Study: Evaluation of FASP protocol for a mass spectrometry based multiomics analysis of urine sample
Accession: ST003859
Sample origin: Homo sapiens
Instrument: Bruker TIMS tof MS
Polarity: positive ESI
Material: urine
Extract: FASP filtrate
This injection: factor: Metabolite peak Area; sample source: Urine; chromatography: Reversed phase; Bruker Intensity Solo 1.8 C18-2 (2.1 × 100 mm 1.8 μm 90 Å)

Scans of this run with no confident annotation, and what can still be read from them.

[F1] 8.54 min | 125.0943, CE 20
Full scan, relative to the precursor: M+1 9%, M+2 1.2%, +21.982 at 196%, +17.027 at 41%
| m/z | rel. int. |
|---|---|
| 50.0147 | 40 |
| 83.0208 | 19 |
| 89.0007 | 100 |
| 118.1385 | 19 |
Ion formula probably C8H13O+. This scan alone may not settle the call. Much of the strong signal is not assigned to this ion.

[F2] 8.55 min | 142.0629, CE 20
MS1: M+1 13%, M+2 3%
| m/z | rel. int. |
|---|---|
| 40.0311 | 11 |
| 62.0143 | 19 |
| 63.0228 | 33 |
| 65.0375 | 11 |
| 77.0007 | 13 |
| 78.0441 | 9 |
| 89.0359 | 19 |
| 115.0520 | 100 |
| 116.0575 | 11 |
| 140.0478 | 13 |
Ion formula probably C10H8N+. This scan alone may not settle the call.

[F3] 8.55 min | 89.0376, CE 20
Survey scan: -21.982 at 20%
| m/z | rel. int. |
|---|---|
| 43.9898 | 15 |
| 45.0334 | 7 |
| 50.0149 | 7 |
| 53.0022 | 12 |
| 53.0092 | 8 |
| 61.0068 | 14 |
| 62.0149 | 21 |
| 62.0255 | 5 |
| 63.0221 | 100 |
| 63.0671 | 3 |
Ranked ion formulas (unconfirmed): C7H5+ 0.86. Mass differences fit C2H4 to 61.0068.

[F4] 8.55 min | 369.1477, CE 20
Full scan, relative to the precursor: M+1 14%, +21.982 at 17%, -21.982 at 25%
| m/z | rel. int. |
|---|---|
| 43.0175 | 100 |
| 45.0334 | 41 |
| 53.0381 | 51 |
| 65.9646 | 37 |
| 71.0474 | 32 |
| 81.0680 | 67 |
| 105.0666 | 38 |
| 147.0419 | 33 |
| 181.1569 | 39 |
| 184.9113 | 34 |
Ranked ion formulas (unconfirmed): C13H25N2O10+ 0.20. Fragments with one fitting formula: 45.0334 C2H5O+, 43.0175 C2H3O+.

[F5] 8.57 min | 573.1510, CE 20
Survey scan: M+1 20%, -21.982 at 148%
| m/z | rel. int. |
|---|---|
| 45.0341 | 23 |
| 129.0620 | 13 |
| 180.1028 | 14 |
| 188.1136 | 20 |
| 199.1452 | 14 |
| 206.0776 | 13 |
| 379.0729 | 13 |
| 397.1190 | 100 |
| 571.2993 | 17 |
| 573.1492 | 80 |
Mass differences fit C6H8O6 to 397.1190. Fragments with one fitting formula: 45.0341 C2H5O+.

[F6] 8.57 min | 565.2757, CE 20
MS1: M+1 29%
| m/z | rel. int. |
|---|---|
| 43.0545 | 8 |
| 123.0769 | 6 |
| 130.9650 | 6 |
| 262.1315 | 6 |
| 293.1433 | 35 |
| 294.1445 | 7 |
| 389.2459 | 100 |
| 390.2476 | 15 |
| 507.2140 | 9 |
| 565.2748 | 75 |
Mass differences fit C6H8O6 to 389.2459. Fragments with one fitting formula: 43.0545 C3H7+.

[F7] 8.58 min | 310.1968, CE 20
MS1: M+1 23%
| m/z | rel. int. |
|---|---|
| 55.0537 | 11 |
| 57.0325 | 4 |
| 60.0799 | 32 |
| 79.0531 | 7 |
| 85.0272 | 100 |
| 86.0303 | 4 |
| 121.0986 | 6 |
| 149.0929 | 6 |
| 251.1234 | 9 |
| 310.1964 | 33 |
Fragment formulas: 85.0272 C4H5O2+, 79.0531 C6H7+, 60.0799 C3H10N+, 55.0537 C4H7+. Tentatively the lipid CAR 10:3 (C17H27NO4, [M+H]+).

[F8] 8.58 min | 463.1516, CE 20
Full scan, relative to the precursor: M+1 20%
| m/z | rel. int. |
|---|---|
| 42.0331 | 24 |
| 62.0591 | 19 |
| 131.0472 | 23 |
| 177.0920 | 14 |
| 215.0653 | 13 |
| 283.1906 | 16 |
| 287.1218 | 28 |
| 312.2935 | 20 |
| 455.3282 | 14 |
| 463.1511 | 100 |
Ion formula probably C21H28NaO10+. This ion alone may not settle the call.

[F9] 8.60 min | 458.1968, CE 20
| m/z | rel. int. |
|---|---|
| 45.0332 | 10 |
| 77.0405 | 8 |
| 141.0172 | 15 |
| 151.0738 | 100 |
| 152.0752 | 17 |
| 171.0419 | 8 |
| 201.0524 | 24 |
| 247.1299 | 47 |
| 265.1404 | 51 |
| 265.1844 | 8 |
Ion C21H32NO10+, likely [M+NH4]+ of C21H28O10; structure open. This scan alone may not settle the call.
Chance of each structure for C21H28O10 [M+NH4]+: gamma-CEHC glucuronide, Cc1c(OC2OC(C(=O)O)C(O)C(O)C2O)cc2c(c1C)OC(C)(CCC(=O)O)CC2: 0.11; none of these: 0.89

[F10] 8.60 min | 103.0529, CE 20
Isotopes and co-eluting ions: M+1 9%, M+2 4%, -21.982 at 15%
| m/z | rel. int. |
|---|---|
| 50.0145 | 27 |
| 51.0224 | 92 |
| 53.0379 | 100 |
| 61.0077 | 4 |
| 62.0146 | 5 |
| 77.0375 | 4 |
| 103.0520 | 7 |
Ion formula probably C8H7+.

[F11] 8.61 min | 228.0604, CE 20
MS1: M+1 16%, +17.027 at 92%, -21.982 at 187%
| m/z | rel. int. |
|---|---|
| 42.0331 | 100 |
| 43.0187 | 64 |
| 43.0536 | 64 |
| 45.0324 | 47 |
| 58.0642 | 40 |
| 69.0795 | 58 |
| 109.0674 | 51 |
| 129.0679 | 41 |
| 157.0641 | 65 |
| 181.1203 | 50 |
Tentatively N-Cinnamoylglycine, O=C(O)CNC(=O)C=Cc1ccccc1 or a related isomer (C11H11NO3, [M+Na]+). This ion alone may not settle the call.

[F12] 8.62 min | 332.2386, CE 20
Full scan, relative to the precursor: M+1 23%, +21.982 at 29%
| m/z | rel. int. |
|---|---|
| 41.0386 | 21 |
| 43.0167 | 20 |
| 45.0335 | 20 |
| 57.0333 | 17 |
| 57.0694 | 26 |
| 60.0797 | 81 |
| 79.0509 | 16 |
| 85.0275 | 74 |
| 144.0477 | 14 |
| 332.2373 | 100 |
Ion formula probably C17H34NO5+. This scan alone may not settle the call.

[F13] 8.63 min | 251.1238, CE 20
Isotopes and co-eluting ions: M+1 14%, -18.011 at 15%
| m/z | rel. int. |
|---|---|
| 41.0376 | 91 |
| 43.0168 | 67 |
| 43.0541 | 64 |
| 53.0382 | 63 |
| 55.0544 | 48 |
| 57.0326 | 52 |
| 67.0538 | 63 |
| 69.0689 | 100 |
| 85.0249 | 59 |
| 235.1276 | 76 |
Fragments with one fitting formula: 69.0689 C5H9+, 57.0326 C3H5O+, 55.0544 C4H7+, 43.0541 C3H7+, 43.0168 C2H3O+, 41.0376 C3H5+.

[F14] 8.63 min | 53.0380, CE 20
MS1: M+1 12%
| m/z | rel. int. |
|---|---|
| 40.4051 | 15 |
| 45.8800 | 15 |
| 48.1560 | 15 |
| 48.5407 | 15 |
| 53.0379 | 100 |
The ion is C4H5+. Possibly formed in the source.

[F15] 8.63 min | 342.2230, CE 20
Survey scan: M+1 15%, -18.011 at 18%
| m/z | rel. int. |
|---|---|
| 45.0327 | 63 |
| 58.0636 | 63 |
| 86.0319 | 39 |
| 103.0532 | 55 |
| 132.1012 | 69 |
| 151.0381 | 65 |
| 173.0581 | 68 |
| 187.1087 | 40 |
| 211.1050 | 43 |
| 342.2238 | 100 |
Fragments with one fitting formula: 58.0636 C3H8N+, 45.0327 C2H5O+.

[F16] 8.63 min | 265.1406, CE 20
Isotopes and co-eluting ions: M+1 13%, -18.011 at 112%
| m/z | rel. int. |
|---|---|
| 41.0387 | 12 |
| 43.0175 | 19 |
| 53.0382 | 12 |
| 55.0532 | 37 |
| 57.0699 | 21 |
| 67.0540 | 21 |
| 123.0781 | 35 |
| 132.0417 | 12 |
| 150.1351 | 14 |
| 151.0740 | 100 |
The ion is C15H21O4+. This scan alone may not settle the call.
Chance of each structure for C15H20O4 [M+H]+: Gamma-CEHC, Cc1c(O)cc2c(c1C)OC(C)(CCC(=O)O)CC2: 0.28; Cc1cc(O)c(C)c2c1OC(C)(CCC(=O)O)CC2: 0.05; none of these: 0.67

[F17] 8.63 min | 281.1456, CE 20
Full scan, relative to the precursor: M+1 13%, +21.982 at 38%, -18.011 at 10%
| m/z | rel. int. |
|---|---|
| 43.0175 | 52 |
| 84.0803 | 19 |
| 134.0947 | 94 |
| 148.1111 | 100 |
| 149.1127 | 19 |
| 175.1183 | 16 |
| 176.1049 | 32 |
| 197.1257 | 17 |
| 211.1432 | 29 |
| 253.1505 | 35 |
The ion is C14H21N2O4+. Class: Carboxylic acids and derivatives. This scan alone may not settle the call.
Chance of each structure for C14H20N2O4 [M+H]+: CC(=O)NC(CCCCn1c(C)ccc1C=O)C(=O)O (in silico): 0.11; CC(=O)NC1C=CC(CCC(NC(C)=O)C(=O)O)C=C1: 0.07; CC(=O)NC(CCCCn1cccc1C(C)=O)C(=O)O (in silico): 0.03; none of these: 0.79

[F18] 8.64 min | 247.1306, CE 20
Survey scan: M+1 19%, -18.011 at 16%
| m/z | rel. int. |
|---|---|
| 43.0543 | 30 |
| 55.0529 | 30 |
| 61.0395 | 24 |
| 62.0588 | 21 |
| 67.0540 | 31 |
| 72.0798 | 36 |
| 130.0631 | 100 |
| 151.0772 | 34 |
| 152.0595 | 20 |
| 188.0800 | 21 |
The ion is C15H19O3+. This scan alone may not settle the call.
Chance of each structure for C15H18O3 [M+H]+: Irofulven, CC1=C(CO)C2=C(C)C3(CC3)C(C)(O)C(=O)C2=C1: 0.28; none of these: 0.72

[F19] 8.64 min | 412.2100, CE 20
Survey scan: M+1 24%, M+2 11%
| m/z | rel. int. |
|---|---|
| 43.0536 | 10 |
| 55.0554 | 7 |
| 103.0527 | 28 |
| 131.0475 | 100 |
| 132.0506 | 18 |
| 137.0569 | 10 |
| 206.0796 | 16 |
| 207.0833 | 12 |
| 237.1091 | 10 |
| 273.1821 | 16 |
Fragments with one fitting formula: 55.0554 C4H7+, 43.0536 C3H7+.

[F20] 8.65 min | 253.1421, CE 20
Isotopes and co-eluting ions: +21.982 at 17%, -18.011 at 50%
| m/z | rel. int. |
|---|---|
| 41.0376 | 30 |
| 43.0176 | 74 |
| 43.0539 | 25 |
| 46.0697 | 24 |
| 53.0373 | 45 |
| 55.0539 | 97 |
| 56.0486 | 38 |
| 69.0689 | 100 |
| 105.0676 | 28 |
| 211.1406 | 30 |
Ion formula probably C14H21O4+. The call may need more than this one scan.

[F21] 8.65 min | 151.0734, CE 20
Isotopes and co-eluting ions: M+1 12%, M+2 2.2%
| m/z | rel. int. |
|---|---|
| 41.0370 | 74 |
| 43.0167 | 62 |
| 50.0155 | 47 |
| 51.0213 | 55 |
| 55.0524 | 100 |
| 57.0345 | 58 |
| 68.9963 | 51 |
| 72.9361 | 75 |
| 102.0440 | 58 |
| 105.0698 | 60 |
The ion is C9H11O2+. This scan alone may not settle the call.

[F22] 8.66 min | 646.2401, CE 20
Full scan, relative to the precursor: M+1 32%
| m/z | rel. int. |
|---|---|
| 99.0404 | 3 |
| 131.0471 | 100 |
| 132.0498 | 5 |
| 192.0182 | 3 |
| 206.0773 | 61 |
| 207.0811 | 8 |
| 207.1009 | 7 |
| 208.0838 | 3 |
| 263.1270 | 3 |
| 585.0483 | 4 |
Ranked ion formulas (unconfirmed): C27H40N3O15+ 0.09.

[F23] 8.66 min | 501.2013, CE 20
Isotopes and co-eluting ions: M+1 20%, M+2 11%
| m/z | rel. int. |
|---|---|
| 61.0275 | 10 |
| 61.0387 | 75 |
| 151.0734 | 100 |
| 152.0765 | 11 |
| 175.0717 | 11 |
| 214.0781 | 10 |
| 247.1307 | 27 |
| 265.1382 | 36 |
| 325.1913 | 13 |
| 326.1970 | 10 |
Fragments with one fitting formula: 61.0275 C2H5O2+.

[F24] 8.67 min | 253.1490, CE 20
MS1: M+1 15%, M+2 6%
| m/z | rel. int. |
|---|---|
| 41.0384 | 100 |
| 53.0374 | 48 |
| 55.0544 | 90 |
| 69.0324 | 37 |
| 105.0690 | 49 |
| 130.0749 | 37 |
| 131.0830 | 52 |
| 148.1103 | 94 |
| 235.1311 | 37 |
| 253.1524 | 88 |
Fragments with one fitting formula: 55.0544 C4H7+, 41.0384 C3H5+.

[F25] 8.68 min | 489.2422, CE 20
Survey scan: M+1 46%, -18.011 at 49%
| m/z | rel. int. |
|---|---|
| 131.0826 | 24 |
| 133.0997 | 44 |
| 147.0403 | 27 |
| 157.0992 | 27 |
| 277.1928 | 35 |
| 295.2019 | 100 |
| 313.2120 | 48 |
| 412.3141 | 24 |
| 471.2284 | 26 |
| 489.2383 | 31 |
Ion formula probably C27H37O8+. This ion alone may not settle the call.

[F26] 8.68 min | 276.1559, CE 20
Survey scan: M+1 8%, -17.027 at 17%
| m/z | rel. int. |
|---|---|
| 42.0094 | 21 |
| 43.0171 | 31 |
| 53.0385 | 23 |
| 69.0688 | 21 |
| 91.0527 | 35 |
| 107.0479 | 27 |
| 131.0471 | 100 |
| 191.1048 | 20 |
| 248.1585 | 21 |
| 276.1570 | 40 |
The ion is C16H22NO3+. This scan alone may not settle the call.
Chance of each structure for C16H21NO3 [M+H]+: rolipram, COc1ccc(C2CNC(=O)C2)cc1OC1CCCC1: 0.29; none of these: 0.71

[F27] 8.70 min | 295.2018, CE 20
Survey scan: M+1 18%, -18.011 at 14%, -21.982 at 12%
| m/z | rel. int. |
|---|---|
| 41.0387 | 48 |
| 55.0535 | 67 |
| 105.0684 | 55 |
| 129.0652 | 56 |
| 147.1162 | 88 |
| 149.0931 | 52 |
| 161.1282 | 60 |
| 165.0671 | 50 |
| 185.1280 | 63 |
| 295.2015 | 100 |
The ion is C21H27O+. Possibly formed in the source. Much of the strong signal is not assigned to this ion.

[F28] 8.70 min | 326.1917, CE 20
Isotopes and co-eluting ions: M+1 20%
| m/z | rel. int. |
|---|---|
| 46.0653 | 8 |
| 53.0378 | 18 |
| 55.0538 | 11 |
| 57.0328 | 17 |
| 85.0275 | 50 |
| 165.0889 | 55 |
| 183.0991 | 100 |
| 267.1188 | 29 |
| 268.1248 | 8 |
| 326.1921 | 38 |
Ion formula probably C17H28NO5+.

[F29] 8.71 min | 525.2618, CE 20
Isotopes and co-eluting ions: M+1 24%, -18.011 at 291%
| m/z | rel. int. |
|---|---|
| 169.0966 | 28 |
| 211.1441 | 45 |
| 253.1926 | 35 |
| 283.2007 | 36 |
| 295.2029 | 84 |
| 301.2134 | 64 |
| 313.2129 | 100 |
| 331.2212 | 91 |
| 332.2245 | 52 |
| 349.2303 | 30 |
Ion formula probably C27H41O10+. This scan alone may not settle the call.
Chance of each structure for C27H40O10 [M+H]+: CC12CC(=O)C3C(CCC4CC(OC5OC(C(=O)O)C(O)C(O)C5O)CCC43C)C1CCC2C(=O)CO: 0.13; none of these: 0.87

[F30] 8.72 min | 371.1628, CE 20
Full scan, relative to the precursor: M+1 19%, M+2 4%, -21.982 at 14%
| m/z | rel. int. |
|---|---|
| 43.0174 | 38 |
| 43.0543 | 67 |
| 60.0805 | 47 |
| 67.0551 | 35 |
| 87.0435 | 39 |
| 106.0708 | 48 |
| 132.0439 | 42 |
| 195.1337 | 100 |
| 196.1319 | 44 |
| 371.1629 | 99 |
Mass differences fit C6H8O6 to 195.1337. Fragments with one fitting formula: 87.0435 C4H7O2+, 67.0551 C5H7+, 60.0805 C3H10N+, 43.0543 C3H7+, 43.0174 C2H3O+.

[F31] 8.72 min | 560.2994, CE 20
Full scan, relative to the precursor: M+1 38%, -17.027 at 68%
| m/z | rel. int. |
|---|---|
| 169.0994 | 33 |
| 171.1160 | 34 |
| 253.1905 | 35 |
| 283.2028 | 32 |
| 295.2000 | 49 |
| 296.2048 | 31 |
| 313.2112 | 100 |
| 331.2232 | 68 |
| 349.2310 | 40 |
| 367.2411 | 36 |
Ion formula probably C27H46NO11+. This ion alone may not settle the call.

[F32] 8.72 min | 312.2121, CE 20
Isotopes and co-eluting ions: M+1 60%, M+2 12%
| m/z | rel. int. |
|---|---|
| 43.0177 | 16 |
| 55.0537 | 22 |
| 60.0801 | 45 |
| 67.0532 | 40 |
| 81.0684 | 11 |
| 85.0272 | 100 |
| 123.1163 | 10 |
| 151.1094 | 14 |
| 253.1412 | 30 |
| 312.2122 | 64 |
Mass differences fit C3H9N to 253.1412. Fragments with one fitting formula: 60.0801 C3H10N+, 55.0537 C4H7+, 43.0177 C2H3O+.

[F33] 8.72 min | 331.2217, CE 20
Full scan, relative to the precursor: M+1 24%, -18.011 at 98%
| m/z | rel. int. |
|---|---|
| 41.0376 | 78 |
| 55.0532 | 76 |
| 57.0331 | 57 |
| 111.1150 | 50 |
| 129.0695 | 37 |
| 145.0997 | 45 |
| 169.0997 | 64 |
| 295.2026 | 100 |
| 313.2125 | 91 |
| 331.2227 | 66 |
The ion is C21H31O3+. This scan alone may not settle the call.
Chance of each structure for C21H30O3 [M+H]+: Bezisterim, C#CC1(O)CCC2C3C(O)C=C4CC(O)CCC4(C)C3CCC21C: 0.05; CC12CCC3C(CCC4CC5OC(=O)CC5CC43C)C1CCC2=O: 0.05; none of these: 0.90

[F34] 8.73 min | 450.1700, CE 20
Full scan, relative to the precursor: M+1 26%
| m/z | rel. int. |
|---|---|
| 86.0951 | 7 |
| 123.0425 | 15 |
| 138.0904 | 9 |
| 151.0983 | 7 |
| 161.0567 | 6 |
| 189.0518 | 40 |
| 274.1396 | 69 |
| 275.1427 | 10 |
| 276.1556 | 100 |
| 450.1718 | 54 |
Ion formula probably C22H28NO9+.
